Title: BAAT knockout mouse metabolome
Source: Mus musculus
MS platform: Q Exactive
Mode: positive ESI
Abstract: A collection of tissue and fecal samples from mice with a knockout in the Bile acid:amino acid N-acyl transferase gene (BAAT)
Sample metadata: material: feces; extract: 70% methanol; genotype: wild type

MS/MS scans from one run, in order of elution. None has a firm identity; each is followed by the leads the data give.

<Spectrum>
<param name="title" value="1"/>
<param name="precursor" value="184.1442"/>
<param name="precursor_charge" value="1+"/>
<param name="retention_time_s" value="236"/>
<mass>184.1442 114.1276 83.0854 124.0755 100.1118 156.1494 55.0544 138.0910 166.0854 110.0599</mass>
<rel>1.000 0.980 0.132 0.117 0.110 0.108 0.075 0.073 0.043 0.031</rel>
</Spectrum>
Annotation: Ion C9H18N3O+, likely [M+H]+ of C9H17N3O; structure open. (p = 0.89).
Possible structures for C9H17N3O [M+H]+ (probability): CCCCCC1C(=O)N=C(N)N1C (in silico) 16% | not listed 84%
Peaks: 184.1442 C9H18N3O+ (precursor) | 156.1494 C8H18N3+ loss of CO | 138.0910 C8H12NO+ loss of CH6N2 | 124.0755 C7H10NO+ loss of C2H8N2 | 114.1276 C7H16N+ loss of C2H2N2O | 100.1118 C6H14N+ loss of C3H4N2O | 83.0854 C6H11+ loss of C3H7N3O | 55.0544 C4H7+ loss of C5H11N3O

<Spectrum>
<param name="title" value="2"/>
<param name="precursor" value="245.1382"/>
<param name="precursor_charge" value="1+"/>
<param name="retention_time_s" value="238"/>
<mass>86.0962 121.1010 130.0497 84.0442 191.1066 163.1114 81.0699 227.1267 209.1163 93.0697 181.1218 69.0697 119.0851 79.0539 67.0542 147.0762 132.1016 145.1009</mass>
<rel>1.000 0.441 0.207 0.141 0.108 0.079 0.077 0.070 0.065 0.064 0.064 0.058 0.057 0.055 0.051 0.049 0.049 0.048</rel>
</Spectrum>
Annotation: Neutral losses: 3 H2O to 191.1066. Low-mass fragments fit 121.1010 C9H13+, 93.0697 C7H9+, 86.0962 C5H12N+, 84.0442 C4H6NO+, 81.0699 C6H9+, 79.0539 C6H7+, 69.0697 C5H9+, 67.0542 C5H7+. Possible markers: 86.0962 (leucine or isoleucine immonium). No formula scored well. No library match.

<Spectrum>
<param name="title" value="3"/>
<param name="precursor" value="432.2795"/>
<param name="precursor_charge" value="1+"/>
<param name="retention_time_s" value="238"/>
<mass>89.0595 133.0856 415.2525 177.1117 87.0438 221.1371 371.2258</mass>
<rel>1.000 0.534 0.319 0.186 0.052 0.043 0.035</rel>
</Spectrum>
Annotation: [M+NH4]+ of C18H38O10, probably Nonaethylene glycol, OCCOCCOCCOCCOCCOCCOCCOCCOCCO. (p = 0.88).
Possible structures for C18H38O10 [M+NH4]+ (probability): Nonaethylene glycol, OCCOCCOCCOCCOCCOCCOCCOCCOCCO 88% | not listed 12%
Peaks: 415.2525 C18H39O10+ loss of NH3 | 221.1371 C10H21O5+ (piece *CCOCCOCCOCCOCCO) | 177.1117 C8H17O4+ (piece *CCOCCOCCOCCO) | 133.0856 C6H13O3+ (piece *CCOCCOCCO) | 89.0595 C4H9O2+ (piece *CCOCCO) | 87.0438 C4H7O2+

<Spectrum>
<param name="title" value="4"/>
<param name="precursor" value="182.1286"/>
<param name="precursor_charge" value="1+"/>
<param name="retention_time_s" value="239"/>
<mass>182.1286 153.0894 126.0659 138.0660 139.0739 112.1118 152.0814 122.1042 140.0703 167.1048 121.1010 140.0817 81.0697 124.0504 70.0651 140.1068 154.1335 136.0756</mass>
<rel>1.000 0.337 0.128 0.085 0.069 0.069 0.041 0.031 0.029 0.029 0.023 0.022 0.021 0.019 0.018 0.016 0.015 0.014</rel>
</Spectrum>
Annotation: Ion C9H16N3O+, likely [M+H]+ of C9H15N3O; structure open. This scan alone may not settle the call. (p = 0.84).
Peaks: 182.1286 C9H16N3O+ (precursor) | 154.1335 C8H16N3+ loss of CO | 153.0894 C7H11N3O+• | 152.0814 C7H10N3O+ loss of C2H6 | 140.1068 C8H14NO+ loss of CH2N2 | 140.0817 C6H10N3O+ loss of C3H6 | 139.0739 C6H9N3O+• | 138.0660 C6H8N3O+ loss of C3H8 | 136.0756 C8H10NO+ loss of CH6N2 | 126.0659 C5H8N3O+ loss of C4H8 | 124.0504 C5H6N3O+ loss of C4H10 | 112.1118 C7H14N+ loss of C2H2N2O | 81.0697 C6H9+ loss of C3H7N3O | 70.0651 C4H8N+ loss of C5H8N2O

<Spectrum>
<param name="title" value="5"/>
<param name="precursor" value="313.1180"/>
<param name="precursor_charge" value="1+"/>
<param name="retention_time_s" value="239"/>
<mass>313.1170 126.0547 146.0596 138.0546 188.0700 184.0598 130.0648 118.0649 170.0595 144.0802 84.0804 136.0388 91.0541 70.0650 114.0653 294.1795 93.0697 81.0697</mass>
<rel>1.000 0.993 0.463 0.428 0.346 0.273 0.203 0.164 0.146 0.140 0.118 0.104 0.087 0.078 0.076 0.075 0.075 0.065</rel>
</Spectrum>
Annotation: [M+H]+ of C17H16N2O4; best candidate, uncertain: Calipyridone C, Cc1cc(O)cc(=O)n1C(Cc1c[nH]c2ccccc12)C(=O)O. (p = 0.51).
Possible structures for C17H16N2O4 [M+H]+ (probability): Calipyridone C, Cc1cc(O)cc(=O)n1C(Cc1c[nH]c2ccccc12)C(=O)O 51% | not listed 49%
Peaks: 313.1170 C17H17N2O4+ (precursor) | 188.0700 C11H10NO2+ loss of C6H7NO2 | 184.0598 C8H10NO4+ loss of C9H7N | 170.0595 C11H8NO+ loss of C6H9NO3 | 146.0596 C9H8NO+ loss of C8H9NO3 | 144.0802 C10H10N+ loss of C7H7NO4 | 138.0546 C7H8NO2+ loss of C10H9NO2 | 136.0388 C7H6NO2+ loss of C10H11NO2 | 130.0648 C9H8N+ loss of C8H9NO4 | 126.0547 C6H8NO2+ loss of C11H9NO2 | 118.0649 C8H8N+ loss of C9H9NO4 | 93.0697 C7H9+ | 91.0541 C7H7+ | 84.0804 C5H10N+ | 81.0697 C6H9+ | 70.0650 C4H8N+

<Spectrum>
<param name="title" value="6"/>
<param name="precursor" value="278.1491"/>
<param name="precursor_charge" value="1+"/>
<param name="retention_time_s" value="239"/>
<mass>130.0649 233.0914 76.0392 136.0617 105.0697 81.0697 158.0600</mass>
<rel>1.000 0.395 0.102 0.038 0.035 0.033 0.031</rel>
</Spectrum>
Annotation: Ion C14H20N3O3+, likely [M+NH4]+ of C14H16N2O3; structure open. (p = 0.76).
Peaks: 233.0914 C12H13N2O3+ loss of C2H7N | 130.0649 C9H8N+ loss of C5H12N2O3 | 76.0392 C2H6NO2+

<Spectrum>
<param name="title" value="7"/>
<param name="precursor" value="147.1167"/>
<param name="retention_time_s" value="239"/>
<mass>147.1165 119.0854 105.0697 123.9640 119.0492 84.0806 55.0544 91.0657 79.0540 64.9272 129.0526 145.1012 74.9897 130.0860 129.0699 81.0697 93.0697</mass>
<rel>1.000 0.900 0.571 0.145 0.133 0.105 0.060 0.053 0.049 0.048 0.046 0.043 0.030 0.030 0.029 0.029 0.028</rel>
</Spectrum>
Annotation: Neutral losses: C2H4 to 119.0854, C3H6 to 105.0697. Low-mass fragments fit 119.0854 C9H11+, 105.0697 C8H9+, 79.0540 C6H7+, 55.0544 C4H7+. No formula scored well. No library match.

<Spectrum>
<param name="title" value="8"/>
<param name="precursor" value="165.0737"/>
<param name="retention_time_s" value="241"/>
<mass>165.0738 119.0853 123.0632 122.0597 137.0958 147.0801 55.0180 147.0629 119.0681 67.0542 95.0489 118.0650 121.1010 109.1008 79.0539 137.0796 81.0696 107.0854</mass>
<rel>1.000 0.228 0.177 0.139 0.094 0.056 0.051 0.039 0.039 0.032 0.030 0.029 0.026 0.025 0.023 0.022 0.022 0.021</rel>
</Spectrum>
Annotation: Composition C9H10NO2+; not identified further. What was isolated is the M+1 isotope of that ion.
